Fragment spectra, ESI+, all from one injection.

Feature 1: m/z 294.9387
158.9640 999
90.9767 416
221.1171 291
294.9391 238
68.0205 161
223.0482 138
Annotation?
Probably not a sample metabolite as such: salt cluster ion, C4O4F6Na3+. This scan alone may not settle the call. RT 13.3 min. Collision energy 21.

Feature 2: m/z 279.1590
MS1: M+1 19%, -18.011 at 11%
149.0232 999 C8H5O3+
167.0339 415 C8H7O4+
71.0855 74 C5H11+
57.0699 71 C4H9+
279.1586 62 C16H23O4+ (precursor)
Which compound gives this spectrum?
[M+H]+ of C16H22O4; best candidate, uncertain: MEHP, CCCCC(CC)COC(=O)c1ccccc1C(=O)O. RT 13.2 min. Collision energy 21.
Possible structures for C16H22O4 [M+H]+ (probability): MEHP, CCCCC(CC)COC(=O)c1ccccc1C(=O)O: 0.67; Octyl hydrogen phthalate, CCCCCCCCOC(=O)c1ccccc1C(=O)O: 0.04; not listed: 0.29

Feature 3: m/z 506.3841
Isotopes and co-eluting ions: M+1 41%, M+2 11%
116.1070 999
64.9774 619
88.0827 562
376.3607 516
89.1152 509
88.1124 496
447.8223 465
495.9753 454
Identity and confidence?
Tentative composition C30H52NO5+. Some main peaks are unassigned, so the spectrum may be mixed. RT 13.3 min. Collision energy 21.

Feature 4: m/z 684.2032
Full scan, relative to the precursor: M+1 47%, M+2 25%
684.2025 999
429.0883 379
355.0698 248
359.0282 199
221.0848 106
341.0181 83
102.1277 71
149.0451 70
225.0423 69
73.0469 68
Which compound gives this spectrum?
Likely siloxane background ion. RT 13.2 min. Collision energy 21.

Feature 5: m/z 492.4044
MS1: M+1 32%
102.1277 999 C6H16N+
492.4030 114 C30H54NO4+ (precursor)
85.1013 64 C6H13+
Best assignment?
Tentative composition C30H54NO4+. RT 13.3 min. Collision energy 21.

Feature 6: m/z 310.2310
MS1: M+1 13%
310.2311 999 C17H32N3S+ (precursor)
207.1856 432 C13H23N2+
125.1072 248 C7H13N2+
107.8539 17
98.9660 15
67.0466 15
Annotation?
The ion is C17H32N3S+. This scan alone may not settle the call. RT 13.2 min. Collision energy 21.

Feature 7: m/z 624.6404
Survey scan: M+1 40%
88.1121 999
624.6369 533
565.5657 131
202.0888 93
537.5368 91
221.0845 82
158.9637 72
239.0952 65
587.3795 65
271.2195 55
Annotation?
Precursor loses C3H9N to 565.5657. Tentative formulas, best first: C39H82N3O2+ (score 0.34, explains 48%). RT 13.2 min. Collision energy 21.

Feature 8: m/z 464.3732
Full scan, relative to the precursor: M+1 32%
74.0964 999 C4H12N+
464.3734 92 C28H50NO4+ (precursor)
57.0700 26
391.2856 24
What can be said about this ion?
Tentative composition C28H50NO4+. RT 13.3 min. Collision energy 21.

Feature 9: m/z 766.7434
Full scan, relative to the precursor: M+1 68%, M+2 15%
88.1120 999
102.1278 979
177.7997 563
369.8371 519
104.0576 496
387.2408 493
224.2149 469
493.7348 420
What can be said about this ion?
Tentative composition C52H96NO2+. Some main peaks are unassigned, so the spectrum may be mixed. RT 13.3 min. Collision energy 21.

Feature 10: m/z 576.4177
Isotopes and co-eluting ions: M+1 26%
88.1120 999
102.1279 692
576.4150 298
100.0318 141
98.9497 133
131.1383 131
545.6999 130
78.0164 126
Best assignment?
Unknown. RT 13.3 min. Collision energy 21.

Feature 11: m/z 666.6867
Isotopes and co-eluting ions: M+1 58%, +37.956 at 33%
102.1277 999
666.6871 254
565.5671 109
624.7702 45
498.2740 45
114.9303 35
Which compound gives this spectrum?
Tentative formulas, best first: C42H88N3O2+ (score 0.27, explains 68%). RT 13.2 min. Collision energy 21.

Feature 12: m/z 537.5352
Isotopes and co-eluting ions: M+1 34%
537.5350 999 C34H69N2O2+ (precursor)
282.2791 538 C18H36NO+
299.3055 474 C18H39N2O+
281.2951 319 C18H37N2+
256.1359 26
509.0405 25
348.2958 24
196.0311 24
60.0915 23
354.7881 22
Identity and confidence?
Likely N-[2-(hexadecanoylamino)ethyl]hexadecanamide, CCCCCCCCCCCCCCCC(=O)NCCNC(=O)CCCCCCCCCCCCCCC or a close isomer (C34H68N2O2, [M+H]+). Class: Fatty Acyls. RT 13.1 min. Collision energy 21.
Possible structures for C34H68N2O2 [M+H]+ (probability): N-[2-(hexadecanoylamino)ethyl]hexadecanamide, CCCCCCCCCCCCCCCC(=O)NCCNC(=O)CCCCCCCCCCCCCCC: 0.71; 2-hexyl-N-[2-(2-hexyldecanoylamino)ethyl]decanamide, CCCCCCCCC(CCCCCC)C(=O)NCCNC(=O)C(CCCCCC)CCCCCCCC: 0.04; not listed: 0.25

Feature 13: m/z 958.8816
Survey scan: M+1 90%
958.8799 999 C61H116NO6+ (precursor)
657.5818 250 C43H77O4+
607.5635 115
659.5955 83 C43H79O4+
102.1278 77
767.7271 64 C52H95O3+
174.9696 58
286.1808 58 C18H24NO2+
336.9466 56
108.9380 54
Best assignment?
Tentative composition C61H116NO6+. This scan alone may not settle the call. RT 13.3 min. Collision energy 21.

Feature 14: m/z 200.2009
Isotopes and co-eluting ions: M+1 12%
200.2008 999 C12H26NO+ (precursor)
140.1433 334 C9H18N+
168.1746 8
Identity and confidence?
C12H26NO+; most likely C12H25NO as [M+H]+. No structure assigned. RT 13.1 min. Collision energy 21.

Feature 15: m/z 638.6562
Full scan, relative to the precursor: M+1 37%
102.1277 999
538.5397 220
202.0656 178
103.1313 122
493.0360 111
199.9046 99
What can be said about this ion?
Tentative formulas, best first: C40H84N3O2+ (score 0.10, explains 49%). RT 13.2 min. Collision energy 21.

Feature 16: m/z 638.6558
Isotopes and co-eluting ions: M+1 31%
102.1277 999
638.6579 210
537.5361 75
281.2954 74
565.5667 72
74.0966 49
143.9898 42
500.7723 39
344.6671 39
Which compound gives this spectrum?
Tentative formulas, best first: C40H84N3O2+ (score 0.58, explains 77%). If C40H84N3O2+: fragment formulas: 565.5667 C36H73N2O2+, 537.5361 C34H69N2O2+, 281.2954 C18H37N2+, 102.1277 C6H16N+, 74.0966 C4H12N+. RT 13.1 min. Collision energy 21.

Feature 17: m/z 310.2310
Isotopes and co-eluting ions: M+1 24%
310.2314 999 C17H32N3S+ (precursor)
207.1856 486 C13H23N2+
125.1073 226 C7H13N2+
203.0851 69
249.7744 16
84.0995 16
54.9056 15
78.0950 15
104.0528 14
296.0277 14
Which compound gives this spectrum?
The ion is C17H32N3S+. This scan alone may not settle the call. RT 13.3 min. Collision energy 21.

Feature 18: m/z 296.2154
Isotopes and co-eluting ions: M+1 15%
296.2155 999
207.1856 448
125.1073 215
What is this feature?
Tentative formulas, best first: C16H30N3S+ (score 0.84, explains 81%). The first would be C16H29N3S as [M+H]+. If C16H30N3S+: peaks explained: 207.1856 C13H23N2+, 125.1073 C7H13N2+. RT 13.2 min. Collision energy 21.

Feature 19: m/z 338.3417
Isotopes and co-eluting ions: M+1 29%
338.3416 999 C22H44NO+ (precursor)
256.2634 76 C16H34NO+
321.3150 16 C22H41O+
303.3044 11 C22H39+
97.1012 7 C7H13+
135.1171 6 C10H15+
57.0701 6 C4H9+
Annotation?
C22H44NO+; most likely C22H43NO as [M+H]+. No structure assigned. RT 13.1 min. Collision energy 21.
Possible structures for C22H43NO [M+H]+ (probability): N-cyclohexylhexadecanamide, CCCCCCCCCCCCCCCC(=O)NC1CCCCC1: 0.11; not listed: 0.89

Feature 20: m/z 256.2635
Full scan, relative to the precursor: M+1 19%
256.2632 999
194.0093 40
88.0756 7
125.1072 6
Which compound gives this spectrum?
The ion is C16H34NO+. Possibly formed in the source. RT 13.3 min. Collision energy 21.

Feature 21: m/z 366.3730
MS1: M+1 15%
366.3727 999 C24H48NO+ (precursor)
284.2944 93 C18H38NO+
138.8931 10
102.0039 9
298.7463 8
64.9773 8
126.9306 8
269.1631 7
What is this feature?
Tentative composition C24H48NO+. RT 13.2 min. Collision energy 21.
Possible structures for C24H47NO [M+H]+ (probability): N-cyclohexyloctadecanamide, CCCCCCCCCCCCCCCCCC(=O)NC1CCCCC1: 0.12; not listed: 0.88

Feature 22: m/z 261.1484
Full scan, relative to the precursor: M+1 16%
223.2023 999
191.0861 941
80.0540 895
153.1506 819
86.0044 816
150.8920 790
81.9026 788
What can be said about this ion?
Tentative composition C16H21O3+. This scan alone may not settle the call. RT 13.2 min. Collision energy 21.

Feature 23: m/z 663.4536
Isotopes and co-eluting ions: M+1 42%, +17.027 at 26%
663.4529 999 C42H64O4P+ (precursor)
551.3278 602 C34H48O4P+
495.2652 488 C30H40O4P+
607.3902 476 C38H56O4P+
439.2029 54 C26H32O4P+
552.3311 28
608.3934 20
496.2692 17
What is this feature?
Likely Tris(2,4-di-tert-butylphenyl)phosphate, CC(C)(C)c1ccc(OP(=O)(Oc2ccc(C(C)(C)C)cc2C(C)(C)C)Oc2ccc(C(C)(C)C)cc2C(C)(C)C)c(C(C)(C)C)c1 or a close isomer (C42H63O4P, [M+H]+). RT 13.3 min. Collision energy 21.
Possible structures for C42H63O4P [M+H]+ (probability): Tris(2,4-di-tert-butylphenyl)phosphate, CC(C)(C)c1ccc(OP(=O)(Oc2ccc(C(C)(C)C)cc2C(C)(C)C)Oc2ccc(C(C)(C)C)cc2C(C)(C)C)c(C(C)(C)C)c1: 0.40; tris(3,5-ditert-butylphenyl) phosphate, CC(C)(C)c1cc(OP(=O)(Oc2cc(C(C)(C)C)cc(C(C)(C)C)c2)Oc2cc(C(C)(C)C)cc(C(C)(C)C)c2)cc(C(C)(C)C)c1: 0.04; not listed: 0.56

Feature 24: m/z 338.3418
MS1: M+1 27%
338.3417 999 C22H44NO+ (precursor)
256.2634 81 C16H34NO+
321.3151 16 C22H41O+
303.3048 11 C22H39+
97.1011 8 C7H13+
83.0856 6 C6H11+
324.7873 6
Which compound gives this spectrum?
C22H44NO+; most likely C22H43NO as [M+H]+. No structure assigned. RT 13.3 min. Collision energy 21.
Possible structures for C22H43NO [M+H]+ (probability): N-cyclohexylhexadecanamide, CCCCCCCCCCCCCCCC(=O)NC1CCCCC1: 0.11; not listed: 0.89

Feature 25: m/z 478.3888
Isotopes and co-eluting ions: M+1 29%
88.1121 999 C5H14N+
478.3900 94 C29H52NO4+ (precursor)
71.0855 48 C5H11+
391.2842 34
470.9356 29
52.9079 26
173.9211 25
439.9232 24
What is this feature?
Tentative composition C29H52NO4+. RT 13.3 min. Collision energy 21.

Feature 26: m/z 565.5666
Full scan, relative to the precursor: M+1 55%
565.5665 999 C36H73N2O2+ (precursor)
310.3105 281 C20H40NO+
282.2790 270 C18H36NO+
327.3371 264 C20H43N2O+
299.3062 182 C18H39N2O+
281.2950 177 C18H37N2+
309.3270 113 C20H41N2+
212.7989 24
318.2839 24
176.9186 23
Which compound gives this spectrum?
Likely N-[2-(hexadecanoylamino)ethyl]octadecanamide, CCCCCCCCCCCCCCCCCC(=O)NCCNC(=O)CCCCCCCCCCCCCCC or a close isomer (C36H72N2O2, [M+H]+). RT 13.3 min. Collision energy 21.
Possible structures for C36H72N2O2 [M+H]+ (probability): N-[2-(hexadecanoylamino)ethyl]octadecanamide, CCCCCCCCCCCCCCCCCC(=O)NCCNC(=O)CCCCCCCCCCCCCCC: 0.72; not listed: 0.28

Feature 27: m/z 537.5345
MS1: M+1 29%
537.5351 999 C34H69N2O2+ (precursor)
282.2790 523 C18H36NO+
299.3056 429 C18H39N2O+
281.2955 332 C18H37N2+
519.5251 30 C34H67N2O+
378.4028 27
437.5276 26
114.9069 23
264.2939 23
83.9608 22
What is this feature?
Likely N-[2-(hexadecanoylamino)ethyl]hexadecanamide, CCCCCCCCCCCCCCCC(=O)NCCNC(=O)CCCCCCCCCCCCCCC or a close isomer (C34H68N2O2, [M+H]+). RT 13.3 min. Collision energy 21.
Possible structures for C34H68N2O2 [M+H]+ (probability): N-[2-(hexadecanoylamino)ethyl]hexadecanamide, CCCCCCCCCCCCCCCC(=O)NCCNC(=O)CCCCCCCCCCCCCCC: 0.71; 2-hexyl-N-[2-(2-hexyldecanoylamino)ethyl]decanamide, CCCCCCCCC(CCCCCC)C(=O)NCCNC(=O)C(CCCCCC)CCCCCCCC: 0.04; not listed: 0.25

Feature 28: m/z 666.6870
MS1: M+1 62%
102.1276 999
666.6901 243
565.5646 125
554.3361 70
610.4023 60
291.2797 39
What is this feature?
Tentative formulas, best first: C42H88N3O2+ (score 0.13, explains 58%). RT 13.3 min. Collision energy 21.

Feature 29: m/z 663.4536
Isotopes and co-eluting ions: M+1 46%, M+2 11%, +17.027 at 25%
663.4533 999 C42H64O4P+ (precursor)
551.3280 570 C34H48O4P+
495.2656 484 C30H40O4P+
607.3905 476 C38H56O4P+
439.2044 64 C26H32O4P+
552.3317 27
608.3938 20
496.2697 17
Annotation?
[M+H]+ of C42H63O4P, probably Tris(2,4-di-tert-butylphenyl)phosphate, CC(C)(C)c1ccc(OP(=O)(Oc2ccc(C(C)(C)C)cc2C(C)(C)C)Oc2ccc(C(C)(C)C)cc2C(C)(C)C)c(C(C)(C)C)c1. RT 13.2 min. Collision energy 21.
Possible structures for C42H63O4P [M+H]+ (probability): Tris(2,4-di-tert-butylphenyl)phosphate, CC(C)(C)c1ccc(OP(=O)(Oc2ccc(C(C)(C)C)cc2C(C)(C)C)Oc2ccc(C(C)(C)C)cc2C(C)(C)C)c(C(C)(C)C)c1: 0.81; not listed: 0.19

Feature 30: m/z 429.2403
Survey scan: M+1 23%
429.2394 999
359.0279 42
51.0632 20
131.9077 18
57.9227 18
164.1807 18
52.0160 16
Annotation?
Likely siloxane background ion. This scan alone may not settle the call. RT 13.2 min. Collision energy 21.

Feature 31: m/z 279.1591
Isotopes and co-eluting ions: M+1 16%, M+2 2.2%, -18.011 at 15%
149.0233 999 C8H5O3+
167.0339 407 C8H7O4+
57.0699 68 C4H9+
71.0855 67 C5H11+
279.1591 62 C16H23O4+ (precursor)
Annotation?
[M+H]+ of C16H22O4; best candidate, uncertain: MEHP, CCCCC(CC)COC(=O)c1ccccc1C(=O)O. Class: Benzene and substituted derivatives. RT 13.4 min. Collision energy 21.
Possible structures for C16H22O4 [M+H]+ (probability): MEHP, CCCCC(CC)COC(=O)c1ccccc1C(=O)O: 0.67; Octyl hydrogen phthalate, CCCCCCCCOC(=O)c1ccccc1C(=O)O: 0.04; not listed: 0.29

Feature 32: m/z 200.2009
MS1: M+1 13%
200.2008 999 C12H26NO+ (precursor)
140.1433 326 C9H18N+
168.1747 10
What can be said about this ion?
C12H26NO+; most likely C12H25NO as [M+H]+. No structure assigned. RT 13.3 min. Collision energy 21.

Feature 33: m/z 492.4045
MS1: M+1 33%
102.1277 999 C6H16N+
492.4045 92 C30H54NO4+ (precursor)
85.1013 50 C6H13+
Identity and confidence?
[M+H]+ of C30H53NO4; best candidate, uncertain: CCCCCCNC(=O)CCC(C)C1CCC2C3C(O)CC4CC(O)CCC4(C)C3CC(O)C12C. RT 13.1 min. Collision energy 21.
Possible structures for C30H53NO4 [M+H]+ (probability): CCCCCCNC(=O)CCC(C)C1CCC2C3C(O)CC4CC(O)CCC4(C)C3CC(O)C12C: 0.51; CCCCCCNC(=O)CCC(C)C1CCC2C3C(O)C(O)C4CC(O)CCC4(C)C3CCC12C (in silico): 0.04; not listed: 0.45

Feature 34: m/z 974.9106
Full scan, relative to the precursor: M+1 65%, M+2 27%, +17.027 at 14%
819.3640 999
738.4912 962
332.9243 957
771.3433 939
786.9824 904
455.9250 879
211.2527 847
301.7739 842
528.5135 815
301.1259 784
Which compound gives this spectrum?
Tentative composition C62H120NO6+. This scan alone may not settle the call. Some main peaks are unassigned, so the spectrum may be mixed. RT 13.1 min. Collision energy 21.

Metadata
Organism or sample type: Homo sapiens; human cytomegalovirus
Mass spectrometer: Thermo Orbitrap Exploris 240
Preparation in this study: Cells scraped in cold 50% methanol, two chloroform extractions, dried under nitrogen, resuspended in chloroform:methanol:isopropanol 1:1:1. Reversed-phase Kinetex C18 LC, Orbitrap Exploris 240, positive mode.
This injection: treatment: HCMV infection with phosphonoacetic acid; method: positive mode, reversed phase C18; material: cultured primary fibroblast cells; dose: 100 ug/mL; strain: primary human foreskin fibroblasts (HFF); time: 72 hours post infection
Study: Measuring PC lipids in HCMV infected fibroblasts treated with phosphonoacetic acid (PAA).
